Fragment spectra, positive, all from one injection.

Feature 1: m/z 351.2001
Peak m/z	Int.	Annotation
93.070	204	C7H9+
97.065	578	C6H9O+
105.029	148
106.059	76
108.087	81
133.052	88
135.115	377	C10H15+
141.128	99	C9H17O+
144.997	72	CH5O8+
145.027	67	C9H5O2+
145.046	306
153.126	598	C10H17O+
171.137	1000	C10H19O2+
177.043	81
189.127	117	C13H17O+
189.145	189
190.050	72
190.085	101
190.155	99
191.029	83
197.101	81	C7H17O6+
207.113	99
212.166	81
227.107	70
231.855	90
243.125	74
257.076	79
258.031	70
261.147	106	C16H21O3+
329.084	83
331.126	112
335.060	94
343.097	106
349.087	94
349.134	110
349.177	110
Call: Best ion formula, uncertain: C16H31O8+. (p = 0.65). Retention time: 98 s.

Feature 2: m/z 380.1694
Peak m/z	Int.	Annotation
85.030	12
105.030	22
106.978	8
109.027	11
127.035	12
130.055	11
145.052	11
147.041	16
149.102	10
159.065	10
173.082	11
174.090	75	C11H12NO+
175.088	8
177.054	20	C10H9O3+
184.080	10
191.076	8
198.086	9
200.107	87
201.113	13
202.979	9
218.117	295	C13H16NO2+
219.121	45
228.104	27
232.078	8
242.113	8
303.125	9
336.142	41	C17H22NO6+
337.023	11
337.056	29
337.142	22
360.233	10
362.160	12	C19H24NO6+
378.050	13
378.110	15
378.235	10
380.170	1000	C19H26NO7+ (precursor)
Call: Best ion formula, uncertain: C19H26NO7+. This scan alone may not settle the call. (p = 0.81). Retention time: 96 s.

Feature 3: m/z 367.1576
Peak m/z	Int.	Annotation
83.047	115	C5H7O+
85.028	100	C4H5O2+
97.026	250
101.059	363	C5H9O2+
109.029	154	C6H5O2+
119.070	346	C5H11O3+
123.111	78
127.036	137
145.048	875	C6H9O4+
151.114	156
153.121	66
169.117	123
173.079	78	C8H13O4+
175.040	66
177.054	236	C10H9O3+
182.084	64
185.120	113
189.104	86
193.085	64	C11H13O3+
205.141	86	C10H21O4+
207.058	170
209.176	76
227.089	268
238.033	113
245.101	1000	C11H17O6+
246.111	229
249.060	66	C9H13O8+
251.032	86
258.115	80
263.110	455	C11H19O7+
274.046	182
324.164	139
325.055	316
335.080	70
347.252	119
365.131	70
Call: Best ion formula, uncertain: C15H27O10+. (p = 0.84). Retention time: 102 s.
Possible structures for C15H26O10 [M+H]+ (probability): 0.05 CC(CCO)C(=O)OCC1OC(OC(=O)C(C)(C)O)C(O)C(O)C1O (in silico); 0.05 CC(C)OC1OC(COC(=O)CC(C)(O)CC(=O)O)C(O)C(O)C1O; 0.90 something else

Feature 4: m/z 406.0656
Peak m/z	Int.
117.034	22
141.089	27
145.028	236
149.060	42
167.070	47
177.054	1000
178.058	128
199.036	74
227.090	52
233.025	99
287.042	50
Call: Tentative formulas, best first: C15H15F3N3O5S+ (100% of fragment height). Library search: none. Retention time: 100 s.

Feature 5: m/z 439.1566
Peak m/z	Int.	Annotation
85.030	12
93.068	11
119.054	11
127.040	15
129.053	11
139.042	12
145.031	16
147.041	15	C7H8NaO2+
151.042	15
162.054	11
177.053	193	C10H9O3+
178.058	14
185.044	21	C8H9O5+
189.139	16
193.062	12
201.009	12
202.061	21
228.062	11
231.733	16
237.073	11
242.075	14
247.097	11	C14H15O4+
256.140	11
257.123	13	C9H21O8+
258.109	31
276.123	25
277.107	11	C15H17O5+
280.117	31
299.104	20
336.979	13
340.109	17
411.785	13
419.084	12
424.134	19
437.108	16
439.158	1000	C19H28NaO10+ (precursor)
Call: Best ion formula, uncertain: C19H28NaO10+. Another ion of the same compound would help confirm this. (p = 0.68). Retention time: 97 s.

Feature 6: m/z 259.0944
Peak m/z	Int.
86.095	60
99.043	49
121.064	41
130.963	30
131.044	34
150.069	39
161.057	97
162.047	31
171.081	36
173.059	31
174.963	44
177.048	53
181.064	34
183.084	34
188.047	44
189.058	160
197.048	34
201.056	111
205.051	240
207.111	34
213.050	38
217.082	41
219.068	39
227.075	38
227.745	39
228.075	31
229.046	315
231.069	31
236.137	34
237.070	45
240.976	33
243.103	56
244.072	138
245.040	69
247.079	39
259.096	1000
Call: Losses from the precursor: C2H2O to 217.082. Low-mass fragments fit 86.095 C5H12N+. No formula scored well. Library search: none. Retention time: 99 s.

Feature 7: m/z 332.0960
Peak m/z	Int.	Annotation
101.026	42
105.033	1000	C7H5O+
106.035	172
119.033	40
123.043	82	C7H7O2+
129.016	32
133.063	68
138.091	30
147.027	39
149.058	91	C9H9O2+
151.071	44
152.115	26
153.032	27
165.042	31
174.988	42
177.056	34
185.101	26
187.143	46
190.985	34
195.064	42	C10H11O4+
208.027	27
209.076	50
210.086	31
211.016	30
225.092	26
230.970	30
248.992	51
279.049	59	C13H11O7+
280.050	30
285.085	31
297.035	67
297.058	230	C13H13O8+
298.062	42
299.132	30
315.071	29
332.097	30	C13H18NO9+ (precursor)
Call: Likely formula C13H14O9 ([M+NH4]+, ion C13H18NO9+). This scan alone may not settle the call. (p = 0.92). Retention time: 96 s.
Possible structures for C13H14O9 [M+NH4]+ (probability): 0.45 2-benzoyloxy-3,4,5-trihydroxyhexanedioic acid, O=C(OC(C(=O)O)C(O)C(O)C(O)C(=O)O)c1ccccc1; 0.04 O=C(OC(C(O)C(=O)O)C(O)C(O)C(=O)O)c1ccccc1 (in silico); 0.51 something else

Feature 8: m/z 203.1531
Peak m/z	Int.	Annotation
86.095	50	C5H12N+
97.063	28
98.097	17
105.001	28
105.033	20
115.054	20
117.052	29
119.091	22
126.041	28
142.055	19
143.069	64
144.080	836	C10H10N+
144.108	22
145.083	122
146.041	29
147.019	22
158.996	20
159.115	17
163.036	29
164.060	17
167.103	28
178.051	19
182.992	22
185.065	17
189.059	29
191.036	47
195.019	21
195.073	19
198.979	29
203.154	1000	C13H19N2+ (precursor)
Call: Likely formula C13H18N2 ([M+H]+, ion C13H19N2+). Likely class: Indoles and derivatives. This scan alone may not settle the call. (p = 0.83). Retention time: 96 s.

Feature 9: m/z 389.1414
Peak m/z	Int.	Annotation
91.056	57
109.021	76
120.071	70
125.096	66	C8H13O+
127.040	85
131.051	104
133.100	59	C10H13+
137.056	144	C6H10NaO2+
145.029	221
163.078	100
164.052	66
165.130	74
173.136	57
175.036	244
177.053	1000	C10H9O3+
177.208	59
178.060	93
181.043	60
187.075	62	C12H11O2+
200.046	60
207.064	851	C11H11O4+
208.064	72
209.068	60
225.072	64	C9H14NaO5+
228.155	59
237.030	60
237.100	60
252.090	79
303.099	488
333.056	60
346.014	78
352.104	66
369.117	236
387.027	112
387.161	397
389.141	770	C15H26NaO10+ (precursor)
Call: Likely formula C15H26O10 ([M+Na]+, ion C15H26NaO10+). This scan alone may not settle the call. (p = 0.75). Retention time: 103 s.

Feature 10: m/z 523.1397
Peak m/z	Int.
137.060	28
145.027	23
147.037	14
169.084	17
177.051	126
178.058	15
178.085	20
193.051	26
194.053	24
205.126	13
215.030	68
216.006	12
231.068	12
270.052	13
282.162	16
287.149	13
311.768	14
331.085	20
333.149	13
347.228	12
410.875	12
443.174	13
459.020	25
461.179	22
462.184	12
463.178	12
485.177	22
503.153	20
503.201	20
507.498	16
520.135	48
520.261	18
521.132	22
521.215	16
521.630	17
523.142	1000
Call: Best ion formula, uncertain: C22H28NaO13+. Retention time: 99 s.

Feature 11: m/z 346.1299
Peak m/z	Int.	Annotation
85.027	28
91.053	77	C7H7+
105.032	29
137.059	33
138.069	38
142.067	24
147.044	31
148.053	51
149.061	29
152.137	22
163.040	32
165.053	44	C9H9O3+
165.094	51	C7H17O2S+
179.063	22
180.077	149
181.084	544	C10H13O3+
182.088	61
190.051	26
195.099	462	C11H15O3+
196.108	59
219.059	29
225.110	1000	C12H17O4+
226.111	62
228.127	34
229.037	22
231.978	22
241.080	25
242.083	23
253.047	34
257.045	26
271.108	23
304.071	40
311.076	79
312.095	25
328.144	33
344.135	28
Call: Best ion formula, uncertain: C15H24NO6S+. (p = 0.61). Retention time: 98 s.

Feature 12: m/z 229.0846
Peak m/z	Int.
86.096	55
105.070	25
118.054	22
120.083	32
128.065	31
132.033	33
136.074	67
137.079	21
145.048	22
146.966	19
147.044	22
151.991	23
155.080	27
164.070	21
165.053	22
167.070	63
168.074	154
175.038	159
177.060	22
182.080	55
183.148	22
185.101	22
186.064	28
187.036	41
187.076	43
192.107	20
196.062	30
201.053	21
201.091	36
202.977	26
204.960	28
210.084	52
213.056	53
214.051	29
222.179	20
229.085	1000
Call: Losses from the precursor: C2H4 to 201.053. Low-mass fragments fit 105.070 C8H9+, 86.096 C5H12N+. No formula scored well. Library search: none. Retention time: 100 s.

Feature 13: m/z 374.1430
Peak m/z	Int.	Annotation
81.031	50
85.026	86
117.030	60
120.082	46
127.039	118	C6H7O3+
137.059	80	C8H9O2+
145.027	183	C9H5O2+
145.048	190	C6H9O4+
149.059	83	C9H9O2+
165.044	37
177.054	687	C10H9O3+
180.086	143	C6H14NO5+
187.075	54	C12H11O2+
195.015	39
195.063	1000	C10H11O4+
196.065	187
207.015	63
212.088	95
233.012	41
237.024	44	C7H9O9+
240.012	32
244.079	40
259.090	53
264.078	35
285.110	41
310.110	37
324.107	35
325.053	54
327.157	85
329.163	63
331.134	44	C15H23O8+
342.057	56
351.001	36
365.109	48
372.128	125
372.167	199
Call: Likely formula C16H20O9 ([M+NH4]+, ion C16H24NO9+). (p = 0.79). Retention time: 101 s.

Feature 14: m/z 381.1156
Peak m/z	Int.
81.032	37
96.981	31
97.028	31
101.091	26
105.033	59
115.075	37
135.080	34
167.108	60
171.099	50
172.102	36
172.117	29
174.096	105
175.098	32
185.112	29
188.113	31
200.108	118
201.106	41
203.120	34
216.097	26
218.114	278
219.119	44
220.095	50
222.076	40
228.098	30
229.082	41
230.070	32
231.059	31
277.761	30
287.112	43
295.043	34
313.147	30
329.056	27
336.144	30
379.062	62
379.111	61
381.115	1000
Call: Ion formula C16H22NaO9+; adduct and structure open. Another ion of the same compound would help confirm this. Retention time: 94 s.

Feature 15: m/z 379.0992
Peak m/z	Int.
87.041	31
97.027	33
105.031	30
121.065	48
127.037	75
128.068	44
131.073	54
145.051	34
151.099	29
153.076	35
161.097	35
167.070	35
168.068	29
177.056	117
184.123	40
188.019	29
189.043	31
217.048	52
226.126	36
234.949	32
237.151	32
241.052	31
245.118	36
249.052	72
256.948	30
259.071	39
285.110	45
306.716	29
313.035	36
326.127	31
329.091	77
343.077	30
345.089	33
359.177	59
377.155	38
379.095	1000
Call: Best ion formula, uncertain: C16H20NaO9+. Another ion of the same compound would help confirm this. Retention time: 102 s.

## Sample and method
Organism: Citrus sinensis
Instrument: maXis 4G
Preparation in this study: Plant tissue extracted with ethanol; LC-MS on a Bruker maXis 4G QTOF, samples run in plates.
Material: Budwood
Genotype: rootstock: Cleopatra Mandarin
Hlb disease rating: 3.5
Strain: Temple
Data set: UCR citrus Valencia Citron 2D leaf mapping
